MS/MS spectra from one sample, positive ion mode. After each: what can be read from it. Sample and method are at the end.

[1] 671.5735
147.1173|53 (C11H15+)
161.1329|49 (C12H17+)
303.2302|999 (C18H32NaO2+)
304.2336|126
369.3524|149 (C27H45+)
671.5758|828 (C45H76NaO2+ precursor)
Which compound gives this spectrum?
A weak lead: CE 18:2, C45H76O2, [M+Na]+. Retention time: 28.6 min.

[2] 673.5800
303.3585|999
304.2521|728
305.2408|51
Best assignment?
The ion is C45H76NaO2+. The selected precursor is its M+2 isotope peak. Retention time: 28.7 min.

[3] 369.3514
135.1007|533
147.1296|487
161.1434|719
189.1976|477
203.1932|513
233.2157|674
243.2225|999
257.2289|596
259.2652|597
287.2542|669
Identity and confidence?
The ion is C27H45+. A better scan would help confirm this. Much of the strong signal is not assigned to this ion. Retention time: 28.7 min.

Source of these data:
Mass spectrometer: LTQ Velos ETD
Sample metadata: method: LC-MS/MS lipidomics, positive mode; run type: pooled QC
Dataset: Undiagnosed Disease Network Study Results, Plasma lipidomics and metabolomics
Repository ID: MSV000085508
